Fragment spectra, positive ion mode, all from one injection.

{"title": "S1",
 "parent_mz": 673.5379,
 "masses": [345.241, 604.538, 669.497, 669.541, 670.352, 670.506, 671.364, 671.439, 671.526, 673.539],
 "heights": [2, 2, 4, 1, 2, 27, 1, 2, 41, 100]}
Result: Ion formula probably C42H73O6+. A better scan would help confirm this. Observed at 13.5 min.

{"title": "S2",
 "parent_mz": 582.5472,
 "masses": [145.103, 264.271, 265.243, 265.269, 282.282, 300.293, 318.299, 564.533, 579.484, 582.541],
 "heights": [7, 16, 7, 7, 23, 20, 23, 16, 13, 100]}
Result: Ion formula probably C36H72NO4+. Observed at 13.5 min.

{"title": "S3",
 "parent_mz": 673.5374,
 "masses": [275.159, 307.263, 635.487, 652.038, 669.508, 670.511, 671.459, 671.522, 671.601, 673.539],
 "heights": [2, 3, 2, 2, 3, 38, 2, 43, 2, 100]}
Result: Ion formula probably C42H73O6+. A better scan would help confirm this. Observed at 13.5 min.

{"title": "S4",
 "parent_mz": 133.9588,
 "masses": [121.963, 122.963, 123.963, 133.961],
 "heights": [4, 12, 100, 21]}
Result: Reads as inorganic or metal-containing ion. Observed at 13.5 min.

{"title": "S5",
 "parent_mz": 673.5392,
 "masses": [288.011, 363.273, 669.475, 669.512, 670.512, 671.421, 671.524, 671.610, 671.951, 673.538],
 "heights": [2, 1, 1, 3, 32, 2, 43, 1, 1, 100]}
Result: Ion formula probably C42H73O6+. Observed at 13.6 min.

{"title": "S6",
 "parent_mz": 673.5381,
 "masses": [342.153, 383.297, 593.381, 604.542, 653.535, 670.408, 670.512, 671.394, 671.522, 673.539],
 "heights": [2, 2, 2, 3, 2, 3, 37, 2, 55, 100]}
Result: Ion formula probably C42H73O6+. A better scan would help confirm this. Observed at 13.6 min.

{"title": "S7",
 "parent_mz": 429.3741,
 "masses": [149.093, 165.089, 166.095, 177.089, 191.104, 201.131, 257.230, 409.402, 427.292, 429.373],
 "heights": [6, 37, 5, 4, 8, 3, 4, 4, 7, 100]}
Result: Ion formula probably C29H49O2+. Observed at 13.6 min.

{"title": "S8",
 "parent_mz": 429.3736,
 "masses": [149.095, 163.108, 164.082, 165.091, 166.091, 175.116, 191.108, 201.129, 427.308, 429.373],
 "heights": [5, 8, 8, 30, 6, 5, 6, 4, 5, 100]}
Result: Ion formula C29H49O2+; adduct and structure open. A better scan would help confirm this. Observed at 13.6 min.
Peak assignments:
- 149.095 C10H13O+
- 164.082 C10H12O2+•
- 165.091 C10H13O2+
- 429.373 precursor

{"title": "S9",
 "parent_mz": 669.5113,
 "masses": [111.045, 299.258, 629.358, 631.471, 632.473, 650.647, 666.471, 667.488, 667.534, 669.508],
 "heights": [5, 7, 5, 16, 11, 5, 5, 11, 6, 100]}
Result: Ion formula probably C42H69O6+. A better scan would help confirm this. Observed at 13.7 min.

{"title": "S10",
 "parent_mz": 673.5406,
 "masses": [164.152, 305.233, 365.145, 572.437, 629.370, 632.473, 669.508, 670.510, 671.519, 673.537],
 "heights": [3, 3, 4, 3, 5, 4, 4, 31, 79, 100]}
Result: Ion formula probably C42H73O6+. A better scan would help confirm this. Observed at 13.7 min.

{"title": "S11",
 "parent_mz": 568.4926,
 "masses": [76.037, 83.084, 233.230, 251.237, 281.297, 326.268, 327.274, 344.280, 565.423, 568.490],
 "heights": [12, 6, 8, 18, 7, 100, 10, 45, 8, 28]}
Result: C34H66NO5+; most likely C34H65NO5 as [M+H]+. No structure assigned. A better scan would help confirm this. Observed at 13.7 min.
Ranked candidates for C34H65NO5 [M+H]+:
- CC(C)CCCCCCCCCCCC(=O)OC(CCCCCCCCCCCC(C)C)CC(=O)NCC(=O)O 0.12
- 2-(7-nonadecanoyloxytridecanoylamino)acetic acid, CCCCCCCCCCCCCCCCCCC(=O)OC(CCCCCC)CCCCCC(=O)NCC(=O)O 0.09
- 2-(9-dodecanoyloxyicosanoylamino)acetic acid, CCCCCCCCCCCC(=O)OC(CCCCCCCCCCC)CCCCCCCC(=O)NCC(=O)O 0.09
- 2-(7-icosanoyloxydodecanoylamino)acetic acid, CCCCCCCCCCCCCCCCCCCC(=O)OC(CCCCC)CCCCCC(=O)NCC(=O)O 0.08
- 2-(8-hexadecanoyloxyhexadecanoylamino)acetic acid, CCCCCCCCCCCCCCCC(=O)OC(CCCCCCCC)CCCCCCC(=O)NCC(=O)O 0.06
- not listed 0.56
Peak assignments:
- 83.084 C6H11+
- 326.268 C19H36NO3+
- 568.490 precursor

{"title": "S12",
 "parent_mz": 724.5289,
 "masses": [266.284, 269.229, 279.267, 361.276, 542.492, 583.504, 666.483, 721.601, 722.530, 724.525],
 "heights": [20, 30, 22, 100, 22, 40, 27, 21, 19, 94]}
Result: Probably PE O-36:5, C41H74NO7P, as [M+H]+. Observed at 13.8 min.
Peak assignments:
- 279.267 C19H35O+
- 361.276 C26H35N+•
- 542.492 C36H64NO2+
- 583.504 C39H67O3+
- 666.483 C38H69NO6P+
- 724.525 precursor

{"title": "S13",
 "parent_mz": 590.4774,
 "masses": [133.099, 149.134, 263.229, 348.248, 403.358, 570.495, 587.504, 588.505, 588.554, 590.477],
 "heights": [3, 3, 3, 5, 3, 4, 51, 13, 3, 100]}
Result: Ion formula probably C36H64NO5+. A better scan would help confirm this. Observed at 13.8 min.

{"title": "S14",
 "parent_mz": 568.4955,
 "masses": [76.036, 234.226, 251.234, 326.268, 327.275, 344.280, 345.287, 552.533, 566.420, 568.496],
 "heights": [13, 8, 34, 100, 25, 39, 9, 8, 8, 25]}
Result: C34H66NO5+; most likely C34H65NO5 as [M+H]+. No structure assigned. A better scan would help confirm this. Observed at 13.8 min.
Ranked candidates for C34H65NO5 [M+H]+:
- CC(C)CCCCCCCCCCCC(=O)OC(CCCCCCCCCCCC(C)C)CC(=O)NCC(=O)O 0.12
- 2-(7-nonadecanoyloxytridecanoylamino)acetic acid, CCCCCCCCCCCCCCCCCCC(=O)OC(CCCCCC)CCCCCC(=O)NCC(=O)O 0.09
- 2-(9-dodecanoyloxyicosanoylamino)acetic acid, CCCCCCCCCCCC(=O)OC(CCCCCCCCCCC)CCCCCCCC(=O)NCC(=O)O 0.09
- 2-(7-icosanoyloxydodecanoylamino)acetic acid, CCCCCCCCCCCCCCCCCCCC(=O)OC(CCCCC)CCCCCC(=O)NCC(=O)O 0.08
- 2-(8-hexadecanoyloxyhexadecanoylamino)acetic acid, CCCCCCCCCCCCCCCC(=O)OC(CCCCCCCC)CCCCCCC(=O)NCC(=O)O 0.06
- not listed 0.56
Peak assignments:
- 326.268 C19H36NO3+
- 568.496 precursor

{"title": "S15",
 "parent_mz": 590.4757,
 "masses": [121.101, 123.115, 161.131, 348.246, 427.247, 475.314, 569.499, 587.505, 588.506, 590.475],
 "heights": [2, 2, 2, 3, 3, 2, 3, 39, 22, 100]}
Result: Ion formula probably C34H65NNaO5+. Observed at 13.8 min.

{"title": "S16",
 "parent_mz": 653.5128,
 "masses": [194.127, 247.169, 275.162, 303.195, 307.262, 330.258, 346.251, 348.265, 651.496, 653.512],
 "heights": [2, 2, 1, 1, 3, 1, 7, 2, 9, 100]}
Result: Ion formula probably C40H70NaO5+. Another ion of the same compound would help confirm this. Observed at 13.9 min.

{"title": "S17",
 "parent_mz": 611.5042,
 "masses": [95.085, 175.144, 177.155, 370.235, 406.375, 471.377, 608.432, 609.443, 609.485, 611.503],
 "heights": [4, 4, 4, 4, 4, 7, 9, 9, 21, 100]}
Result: Ion formula probably C40H67O4+. Observed at 13.9 min.

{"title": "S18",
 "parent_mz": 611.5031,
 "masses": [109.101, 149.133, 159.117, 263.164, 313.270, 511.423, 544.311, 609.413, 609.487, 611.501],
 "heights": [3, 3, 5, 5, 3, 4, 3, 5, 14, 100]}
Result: Ion formula probably C40H67O4+. Observed at 13.9 min.

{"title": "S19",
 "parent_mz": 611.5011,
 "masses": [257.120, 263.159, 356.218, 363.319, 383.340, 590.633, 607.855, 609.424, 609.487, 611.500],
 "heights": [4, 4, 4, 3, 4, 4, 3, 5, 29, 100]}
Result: Ion formula probably C38H68NaO4+. Another ion of the same compound would help confirm this. Observed at 13.9 min.

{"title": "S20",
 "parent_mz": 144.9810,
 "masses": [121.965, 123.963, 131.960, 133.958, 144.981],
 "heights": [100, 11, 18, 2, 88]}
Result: Reads as inorganic or metal-containing ion. Observed at 14.0 min.

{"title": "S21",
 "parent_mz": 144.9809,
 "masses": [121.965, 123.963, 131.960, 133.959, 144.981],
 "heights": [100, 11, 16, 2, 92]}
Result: Reads as inorganic or metal-containing ion. Observed at 14.0 min.

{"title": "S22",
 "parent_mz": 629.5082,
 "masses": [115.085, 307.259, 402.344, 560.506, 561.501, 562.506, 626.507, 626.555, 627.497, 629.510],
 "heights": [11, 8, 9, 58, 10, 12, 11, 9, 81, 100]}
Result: Low-mass fragments fit 115.085 C5H11N2O+. No confident formula. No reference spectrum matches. Observed at 14.0 min.

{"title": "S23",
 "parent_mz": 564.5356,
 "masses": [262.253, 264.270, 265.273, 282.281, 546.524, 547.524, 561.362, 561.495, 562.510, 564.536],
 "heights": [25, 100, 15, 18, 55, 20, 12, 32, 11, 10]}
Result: Ion formula C36H70NO3+; adduct and structure open. A better scan would help confirm this. Observed at 14.0 min.

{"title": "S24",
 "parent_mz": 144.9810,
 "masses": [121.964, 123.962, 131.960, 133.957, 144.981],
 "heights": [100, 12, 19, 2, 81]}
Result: Reads as inorganic or metal-containing ion. Observed at 14.0 min.

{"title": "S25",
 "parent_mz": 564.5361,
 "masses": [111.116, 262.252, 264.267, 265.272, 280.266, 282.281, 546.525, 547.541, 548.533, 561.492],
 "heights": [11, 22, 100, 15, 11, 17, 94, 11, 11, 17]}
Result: Probably Cer 36:2;O2, C36H69NO3, as [M+H]+. Observed at 14.0 min.

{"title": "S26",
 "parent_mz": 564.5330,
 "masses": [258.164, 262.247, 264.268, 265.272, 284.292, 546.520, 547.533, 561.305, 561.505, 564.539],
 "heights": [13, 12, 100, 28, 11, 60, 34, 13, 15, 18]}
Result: C36H70NO3+; most likely C36H69NO3 as [M+H]+. No structure assigned. Class: Sphingolipids. Observed at 14.0 min.
Peak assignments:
- 264.268 C18H34N+
- 546.520 C36H68NO2+
- 564.539 precursor

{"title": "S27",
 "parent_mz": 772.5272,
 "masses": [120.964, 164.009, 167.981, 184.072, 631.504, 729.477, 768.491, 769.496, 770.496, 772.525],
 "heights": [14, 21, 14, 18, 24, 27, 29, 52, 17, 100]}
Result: Ion formula probably C43H76NNaO7P+. Class: Glycerophospholipids. Another ion of the same compound would help confirm this. Observed at 14.1 min.
Peak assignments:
- 167.981 C4H4NNaO3P+
- 729.477 C41H71NaO7P+
- 772.525 precursor

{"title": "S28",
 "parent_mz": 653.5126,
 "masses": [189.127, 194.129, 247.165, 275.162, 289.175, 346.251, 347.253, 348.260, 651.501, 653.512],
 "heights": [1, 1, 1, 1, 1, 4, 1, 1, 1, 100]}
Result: Ion formula probably C40H70NaO5+. Another ion of the same compound would help confirm this. Observed at 14.1 min.

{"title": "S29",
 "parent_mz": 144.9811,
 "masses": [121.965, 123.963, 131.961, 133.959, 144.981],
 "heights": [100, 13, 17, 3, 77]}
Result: Reads as inorganic or metal-containing ion. Observed at 14.1 min.

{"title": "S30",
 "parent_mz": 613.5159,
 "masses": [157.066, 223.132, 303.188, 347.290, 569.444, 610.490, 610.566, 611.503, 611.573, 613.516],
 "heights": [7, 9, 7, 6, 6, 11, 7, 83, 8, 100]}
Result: Ion formula probably C40H69O4+. A better scan would help confirm this. Observed at 14.1 min.

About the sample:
Organism: Mus musculus
Instrument: maXis
Preparation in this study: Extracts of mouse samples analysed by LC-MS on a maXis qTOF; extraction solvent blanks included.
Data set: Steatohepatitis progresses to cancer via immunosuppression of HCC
